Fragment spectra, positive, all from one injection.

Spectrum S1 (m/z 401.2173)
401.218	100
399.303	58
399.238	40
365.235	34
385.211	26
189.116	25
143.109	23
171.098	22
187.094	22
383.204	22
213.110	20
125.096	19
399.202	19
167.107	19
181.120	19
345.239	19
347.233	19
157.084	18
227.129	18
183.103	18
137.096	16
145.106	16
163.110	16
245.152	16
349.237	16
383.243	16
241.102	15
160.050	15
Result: Tentative composition C20H33O8+. This scan alone may not settle the call. Much of the strong signal is not assigned to this ion. Retention time: 4.4 min.

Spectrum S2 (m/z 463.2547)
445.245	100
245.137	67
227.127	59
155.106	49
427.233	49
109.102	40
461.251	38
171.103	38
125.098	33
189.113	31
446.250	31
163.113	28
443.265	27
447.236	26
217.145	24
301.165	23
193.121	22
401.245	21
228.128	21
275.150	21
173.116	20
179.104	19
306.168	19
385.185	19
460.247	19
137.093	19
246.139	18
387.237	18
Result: Mass differences fit H2O to 445.245, 2 H2O to 427.233. Fragments with one fitting formula: 163.113 C11H15O+, 109.102 C8H13+. Tentative formulas, best first: C23H35N4O6+ 0.13. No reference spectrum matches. Retention time: 4.5 min.

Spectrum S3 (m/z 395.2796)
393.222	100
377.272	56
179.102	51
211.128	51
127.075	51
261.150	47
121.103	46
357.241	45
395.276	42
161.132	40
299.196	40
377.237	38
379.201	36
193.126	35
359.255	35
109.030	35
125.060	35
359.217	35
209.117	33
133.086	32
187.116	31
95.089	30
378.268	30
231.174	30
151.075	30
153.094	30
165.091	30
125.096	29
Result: Tentative composition C23H39O5+. Much of the strong signal is not assigned to this ion. Retention time: 4.5 min.

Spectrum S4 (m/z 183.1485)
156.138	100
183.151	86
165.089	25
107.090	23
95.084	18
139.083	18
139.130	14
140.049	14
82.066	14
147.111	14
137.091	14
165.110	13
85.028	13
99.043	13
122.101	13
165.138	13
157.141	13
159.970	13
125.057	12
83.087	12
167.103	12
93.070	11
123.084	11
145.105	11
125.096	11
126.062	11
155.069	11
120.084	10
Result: Mass differences fit H2O to 165.138, HCN to 156.138. Fragments with one fitting formula: 93.070 C7H9+, 82.066 C5H8N+. Tentative formulas, best first: C10H19N2O+ 0.15. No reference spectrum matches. Retention time: 4.5 min.

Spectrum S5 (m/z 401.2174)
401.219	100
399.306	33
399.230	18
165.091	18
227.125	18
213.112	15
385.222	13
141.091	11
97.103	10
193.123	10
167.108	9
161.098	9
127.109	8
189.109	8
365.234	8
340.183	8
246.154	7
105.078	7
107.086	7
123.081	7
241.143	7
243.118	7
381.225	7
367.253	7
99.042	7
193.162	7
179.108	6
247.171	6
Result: Tentative composition C20H33O8+. This scan alone may not settle the call. Retention time: 4.4 min.

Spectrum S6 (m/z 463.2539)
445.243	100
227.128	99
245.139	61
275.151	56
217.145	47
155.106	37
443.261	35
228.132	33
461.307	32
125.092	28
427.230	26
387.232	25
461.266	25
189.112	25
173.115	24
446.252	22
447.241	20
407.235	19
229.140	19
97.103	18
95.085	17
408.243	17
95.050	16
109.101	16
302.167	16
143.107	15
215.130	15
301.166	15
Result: Mass differences fit H2O to 445.243. Fragments with one fitting formula: 143.107 C8H15O2+, 109.101 C8H13+. Tentative formulas, best first: C21H36N4NaO6+ 0.11. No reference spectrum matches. Retention time: 4.5 min.

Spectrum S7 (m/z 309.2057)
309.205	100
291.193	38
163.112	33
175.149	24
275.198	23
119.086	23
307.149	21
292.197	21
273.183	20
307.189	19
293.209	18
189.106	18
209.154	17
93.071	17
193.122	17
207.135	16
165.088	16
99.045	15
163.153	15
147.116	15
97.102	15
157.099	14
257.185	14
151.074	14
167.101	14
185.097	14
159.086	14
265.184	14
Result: Tentative composition C18H29O4+. Retention time: 4.4 min.

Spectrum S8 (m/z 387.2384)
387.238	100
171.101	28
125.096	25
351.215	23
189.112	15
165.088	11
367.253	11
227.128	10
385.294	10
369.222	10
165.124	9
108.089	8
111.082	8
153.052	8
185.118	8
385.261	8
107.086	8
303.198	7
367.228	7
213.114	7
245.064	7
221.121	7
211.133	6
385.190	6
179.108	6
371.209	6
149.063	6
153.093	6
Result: Tentative composition C20H35O7+. Retention time: 4.5 min.

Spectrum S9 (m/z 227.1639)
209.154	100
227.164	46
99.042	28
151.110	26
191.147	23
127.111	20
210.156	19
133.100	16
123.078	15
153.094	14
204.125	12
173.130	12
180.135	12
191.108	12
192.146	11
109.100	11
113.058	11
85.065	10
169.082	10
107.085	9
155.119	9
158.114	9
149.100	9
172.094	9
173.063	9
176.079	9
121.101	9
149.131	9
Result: Ion formula C13H23O3+; adduct and structure open. Retention time: 4.6 min.

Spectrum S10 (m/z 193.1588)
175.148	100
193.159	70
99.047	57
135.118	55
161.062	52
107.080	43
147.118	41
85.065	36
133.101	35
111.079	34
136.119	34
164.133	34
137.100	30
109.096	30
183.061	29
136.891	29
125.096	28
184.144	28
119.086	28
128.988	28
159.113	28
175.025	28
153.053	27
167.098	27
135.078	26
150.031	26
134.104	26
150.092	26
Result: Ion formula C13H21O+; adduct and structure open. Much of the strong signal is not assigned to this ion. Retention time: 4.3 min.

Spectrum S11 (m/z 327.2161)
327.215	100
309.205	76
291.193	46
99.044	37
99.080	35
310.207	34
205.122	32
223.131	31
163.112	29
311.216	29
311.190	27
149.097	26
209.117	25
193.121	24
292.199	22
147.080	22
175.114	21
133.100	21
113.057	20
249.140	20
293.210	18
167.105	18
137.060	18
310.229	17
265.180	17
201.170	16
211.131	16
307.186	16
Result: Tentative composition C18H31O5+. Retention time: 4.5 min.

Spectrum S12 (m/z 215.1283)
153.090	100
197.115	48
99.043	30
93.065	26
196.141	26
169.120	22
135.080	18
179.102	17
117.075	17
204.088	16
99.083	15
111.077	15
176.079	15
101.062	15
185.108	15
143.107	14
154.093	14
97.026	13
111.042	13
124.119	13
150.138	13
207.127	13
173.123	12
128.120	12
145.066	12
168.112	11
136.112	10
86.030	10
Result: C11H19O4+; most likely C11H18O4 as [M+H]+. No structure assigned. Retention time: 4.5 min.

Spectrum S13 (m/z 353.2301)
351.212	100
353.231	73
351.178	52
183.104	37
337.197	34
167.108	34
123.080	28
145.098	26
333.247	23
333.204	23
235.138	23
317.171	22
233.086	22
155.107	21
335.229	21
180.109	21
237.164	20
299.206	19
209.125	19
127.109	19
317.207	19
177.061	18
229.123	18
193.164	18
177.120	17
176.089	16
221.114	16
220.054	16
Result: Mass differences fit 2 H2O to 317.207. Fragments with one fitting formula: 155.107 C9H15O2+. No formula scored well. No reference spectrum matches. Retention time: 4.6 min.

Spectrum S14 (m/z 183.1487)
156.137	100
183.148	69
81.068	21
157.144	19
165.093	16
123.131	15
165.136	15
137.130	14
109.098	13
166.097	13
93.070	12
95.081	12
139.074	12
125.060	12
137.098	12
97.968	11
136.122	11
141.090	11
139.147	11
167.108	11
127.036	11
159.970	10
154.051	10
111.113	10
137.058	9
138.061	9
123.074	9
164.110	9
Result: Mass differences fit HCN to 156.137. Fragments with one fitting formula: 93.070 C7H9+. Tentative formulas, best first: C10H19N2O+ 0.20. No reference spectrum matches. Retention time: 4.5 min.

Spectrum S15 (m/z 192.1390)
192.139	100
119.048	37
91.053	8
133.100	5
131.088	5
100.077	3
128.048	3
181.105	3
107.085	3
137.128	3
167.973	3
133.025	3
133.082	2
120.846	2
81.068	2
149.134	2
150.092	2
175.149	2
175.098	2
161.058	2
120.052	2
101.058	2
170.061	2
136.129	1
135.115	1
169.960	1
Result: Ion formula C12H18NO+; adduct and structure open. This scan alone may not settle the call. Retention time: 4.5 min.

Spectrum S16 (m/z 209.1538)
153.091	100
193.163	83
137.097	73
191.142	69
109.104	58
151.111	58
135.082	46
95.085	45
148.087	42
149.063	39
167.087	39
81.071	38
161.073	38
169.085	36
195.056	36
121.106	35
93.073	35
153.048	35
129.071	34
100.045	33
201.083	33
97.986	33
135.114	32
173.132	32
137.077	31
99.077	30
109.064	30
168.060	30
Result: Ion formula C13H21O2+; adduct and structure open. Much of the strong signal is not assigned to this ion. Retention time: 4.6 min.

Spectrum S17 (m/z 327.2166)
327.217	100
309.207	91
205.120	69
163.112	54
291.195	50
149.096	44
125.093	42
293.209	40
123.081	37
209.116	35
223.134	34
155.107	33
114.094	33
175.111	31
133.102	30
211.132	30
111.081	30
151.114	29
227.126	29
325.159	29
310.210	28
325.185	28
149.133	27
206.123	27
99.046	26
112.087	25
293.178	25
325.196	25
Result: Tentative composition C18H31O5+. Retention time: 4.4 min.

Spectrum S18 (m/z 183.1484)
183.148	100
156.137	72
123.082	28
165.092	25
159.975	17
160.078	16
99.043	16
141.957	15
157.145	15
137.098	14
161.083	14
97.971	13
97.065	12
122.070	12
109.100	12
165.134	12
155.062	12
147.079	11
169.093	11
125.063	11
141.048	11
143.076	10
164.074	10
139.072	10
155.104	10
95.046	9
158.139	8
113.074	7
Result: Tentative composition C10H19N2O+. This scan alone may not settle the call. Retention time: 4.6 min.

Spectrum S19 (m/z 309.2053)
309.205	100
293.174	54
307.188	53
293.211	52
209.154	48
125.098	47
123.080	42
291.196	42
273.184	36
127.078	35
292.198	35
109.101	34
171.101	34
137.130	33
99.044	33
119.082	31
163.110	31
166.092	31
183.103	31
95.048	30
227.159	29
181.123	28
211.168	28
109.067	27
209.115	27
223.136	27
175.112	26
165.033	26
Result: Tentative composition C18H29O4+. Retention time: 4.3 min.

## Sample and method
Listed for the study as a whole: Homo sapiens, environmental samples
Mass spectrometer: maXis
Study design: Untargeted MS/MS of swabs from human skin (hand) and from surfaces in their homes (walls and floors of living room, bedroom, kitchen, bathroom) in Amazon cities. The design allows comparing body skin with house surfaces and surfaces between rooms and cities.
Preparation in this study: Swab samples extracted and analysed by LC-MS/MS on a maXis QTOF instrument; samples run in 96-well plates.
Run details: material: house floor surface
Title: Amazon skin and environmental samples
